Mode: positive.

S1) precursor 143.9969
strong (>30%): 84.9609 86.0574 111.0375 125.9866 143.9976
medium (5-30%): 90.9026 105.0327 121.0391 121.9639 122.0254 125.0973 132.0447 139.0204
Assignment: Precursor loses H2O to 125.9866. No confident formula. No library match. Retention time: 50 s.

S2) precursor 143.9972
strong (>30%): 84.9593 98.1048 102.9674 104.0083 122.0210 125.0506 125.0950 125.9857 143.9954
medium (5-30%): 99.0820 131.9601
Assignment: Precursor loses H2O to 125.9857. No confident formula. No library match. Retention time: 53 s.

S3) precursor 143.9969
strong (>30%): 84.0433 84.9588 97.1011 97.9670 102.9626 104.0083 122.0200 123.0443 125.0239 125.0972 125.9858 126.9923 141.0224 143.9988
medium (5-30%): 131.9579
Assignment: Precursor loses H2O to 125.9858. No confident formula. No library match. Retention time: 54 s.

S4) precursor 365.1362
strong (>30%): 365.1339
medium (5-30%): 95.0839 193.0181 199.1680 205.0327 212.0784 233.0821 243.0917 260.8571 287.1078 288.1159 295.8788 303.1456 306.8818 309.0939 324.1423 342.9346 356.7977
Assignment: The ion is C20H22NaO5+. This ion alone may not settle the call. Some main peaks are unassigned, so the spectrum may be mixed. Retention time: 54 s.

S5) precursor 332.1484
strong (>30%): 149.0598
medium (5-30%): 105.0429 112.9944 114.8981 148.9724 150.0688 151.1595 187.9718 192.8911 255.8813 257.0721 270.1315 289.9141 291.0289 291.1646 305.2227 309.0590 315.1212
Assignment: The ion is C18H22NO5+. A better scan would help confirm this. Some main peaks are unassigned, so the spectrum may be mixed. Retention time: 54 s.

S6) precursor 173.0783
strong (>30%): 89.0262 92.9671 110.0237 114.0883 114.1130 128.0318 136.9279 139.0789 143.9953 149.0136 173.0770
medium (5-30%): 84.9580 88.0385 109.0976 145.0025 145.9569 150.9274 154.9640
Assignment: No confident formula. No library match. Retention time: 54 s.

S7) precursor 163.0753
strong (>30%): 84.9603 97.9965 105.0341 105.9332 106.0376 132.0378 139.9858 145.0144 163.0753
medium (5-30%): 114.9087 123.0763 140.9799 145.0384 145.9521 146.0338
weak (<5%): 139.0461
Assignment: Ion formula probably C10H11O2+. A better scan would help confirm this. Some main peaks are unassigned, so the spectrum may be mixed. Retention time: 55 s.

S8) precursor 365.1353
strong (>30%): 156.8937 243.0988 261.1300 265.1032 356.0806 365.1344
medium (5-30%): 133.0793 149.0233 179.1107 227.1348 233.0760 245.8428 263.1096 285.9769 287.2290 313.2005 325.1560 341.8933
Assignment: The ion is C20H22NaO5+. This ion alone may not settle the call. Some main peaks are unassigned, so the spectrum may be mixed. Retention time: 57 s.

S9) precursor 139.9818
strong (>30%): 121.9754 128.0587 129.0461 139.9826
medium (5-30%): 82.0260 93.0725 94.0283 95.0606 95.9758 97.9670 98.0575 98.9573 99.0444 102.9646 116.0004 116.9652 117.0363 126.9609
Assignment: No confident formula. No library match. Retention time: 59 s.

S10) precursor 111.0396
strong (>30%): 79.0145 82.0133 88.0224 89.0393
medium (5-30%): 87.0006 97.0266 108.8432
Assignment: Precursor loses CH4O to 79.0145. No confident formula. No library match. Retention time: 60 s.

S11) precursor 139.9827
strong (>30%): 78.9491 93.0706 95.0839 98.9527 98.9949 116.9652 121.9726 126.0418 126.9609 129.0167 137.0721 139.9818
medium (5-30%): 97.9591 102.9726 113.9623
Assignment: Likely inorganic or metal-containing ion. A better scan would help confirm this. Estimated probability 0.75. Retention time: 62 s.

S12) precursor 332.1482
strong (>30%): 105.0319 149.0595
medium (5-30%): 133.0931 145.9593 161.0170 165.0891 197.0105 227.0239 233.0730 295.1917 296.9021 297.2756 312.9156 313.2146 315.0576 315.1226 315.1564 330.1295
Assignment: Ion formula probably C18H22NO5+. A better scan would help confirm this. Some main peaks are unassigned, so the spectrum may be mixed. Retention time: 64 s.

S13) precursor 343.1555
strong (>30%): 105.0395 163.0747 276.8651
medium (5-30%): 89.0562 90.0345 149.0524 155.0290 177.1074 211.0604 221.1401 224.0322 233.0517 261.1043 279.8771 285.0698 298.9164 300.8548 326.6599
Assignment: Ion formula probably C20H23O5+. A better scan would help confirm this. Some main peaks are unassigned, so the spectrum may be mixed. Retention time: 65 s.

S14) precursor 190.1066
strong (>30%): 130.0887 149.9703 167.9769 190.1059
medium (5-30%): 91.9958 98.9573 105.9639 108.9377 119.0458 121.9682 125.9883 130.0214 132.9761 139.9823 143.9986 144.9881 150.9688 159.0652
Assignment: Ion formula probably C8H16NO4+. A better scan would help confirm this. Some main peaks are unassigned, so the spectrum may be mixed. Retention time: 65 s.

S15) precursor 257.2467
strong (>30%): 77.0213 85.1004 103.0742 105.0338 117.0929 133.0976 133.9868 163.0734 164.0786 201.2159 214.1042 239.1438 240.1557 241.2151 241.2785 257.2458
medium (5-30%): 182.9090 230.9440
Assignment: Ion formula probably C16H33O2+. A better scan would help confirm this. Some main peaks are unassigned, so the spectrum may be mixed. Retention time: 66 s.

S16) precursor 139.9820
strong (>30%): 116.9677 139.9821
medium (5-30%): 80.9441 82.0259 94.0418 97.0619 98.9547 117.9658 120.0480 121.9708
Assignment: Likely inorganic or metal-containing ion. Estimated probability 0.80. Retention time: 69 s.

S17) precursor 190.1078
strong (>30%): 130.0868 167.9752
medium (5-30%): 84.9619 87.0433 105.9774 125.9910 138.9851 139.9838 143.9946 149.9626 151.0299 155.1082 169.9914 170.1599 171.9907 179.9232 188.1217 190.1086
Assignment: Ion formula probably C8H16NO4+. Some main peaks are unassigned, so the spectrum may be mixed. Retention time: 70 s.

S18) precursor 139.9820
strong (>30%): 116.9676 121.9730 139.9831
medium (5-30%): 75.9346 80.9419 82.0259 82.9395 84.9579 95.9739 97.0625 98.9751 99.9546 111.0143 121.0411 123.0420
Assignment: Likely inorganic or metal-containing ion. A better scan would help confirm this. Estimated probability 0.77. Retention time: 70 s.

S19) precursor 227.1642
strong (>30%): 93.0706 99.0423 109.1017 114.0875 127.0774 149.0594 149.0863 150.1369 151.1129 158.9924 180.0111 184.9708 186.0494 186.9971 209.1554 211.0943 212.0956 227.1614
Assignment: Low-mass fragments fit 151.1129 C10H15O+, 109.1017 C8H13+, 93.0706 C7H9+. No confident formula. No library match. Retention time: 73 s.

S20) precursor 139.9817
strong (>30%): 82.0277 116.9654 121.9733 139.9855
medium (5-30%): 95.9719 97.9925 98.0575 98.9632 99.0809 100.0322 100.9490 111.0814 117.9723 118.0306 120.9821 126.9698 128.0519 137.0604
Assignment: Likely inorganic or metal-containing ion. A better scan would help confirm this. Estimated probability 0.76. Retention time: 73 s.

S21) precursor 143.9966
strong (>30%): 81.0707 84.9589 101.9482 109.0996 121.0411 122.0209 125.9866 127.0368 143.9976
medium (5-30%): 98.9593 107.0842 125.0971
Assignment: Likely inorganic or metal-containing ion. A better scan would help confirm this. Estimated probability 0.58. Retention time: 75 s.

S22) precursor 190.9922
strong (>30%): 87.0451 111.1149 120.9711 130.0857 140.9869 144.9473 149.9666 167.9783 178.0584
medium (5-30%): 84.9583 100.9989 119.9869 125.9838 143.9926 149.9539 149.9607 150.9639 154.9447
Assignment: No confident formula. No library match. Retention time: 75 s.

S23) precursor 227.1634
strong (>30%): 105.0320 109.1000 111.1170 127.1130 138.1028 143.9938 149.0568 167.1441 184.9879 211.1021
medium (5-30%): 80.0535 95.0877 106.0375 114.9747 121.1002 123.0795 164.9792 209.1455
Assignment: Ion formula probably C13H23O3+. A better scan would help confirm this. Some main peaks are unassigned, so the spectrum may be mixed. Retention time: 75 s.

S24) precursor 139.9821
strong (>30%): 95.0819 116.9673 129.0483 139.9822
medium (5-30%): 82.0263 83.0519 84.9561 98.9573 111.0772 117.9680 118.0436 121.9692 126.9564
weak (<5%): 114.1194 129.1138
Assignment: Likely inorganic or metal-containing ion. A better scan would help confirm this. Estimated probability 0.75. Retention time: 76 s.

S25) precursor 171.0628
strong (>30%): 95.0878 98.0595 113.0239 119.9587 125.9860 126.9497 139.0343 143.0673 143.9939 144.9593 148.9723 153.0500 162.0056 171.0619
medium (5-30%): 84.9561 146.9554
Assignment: Precursor loses CO to 143.0673. Low-mass fragments fit 113.0239 C5H5O3+. No confident formula. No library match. Retention time: 81 s.

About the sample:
Sample origin: Homo sapiens
Mass spectrometer: maXis (Bruker Daltonics maXis series)
Preparation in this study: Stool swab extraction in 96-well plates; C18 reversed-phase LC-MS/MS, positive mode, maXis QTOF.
Material: human stool
Dataset: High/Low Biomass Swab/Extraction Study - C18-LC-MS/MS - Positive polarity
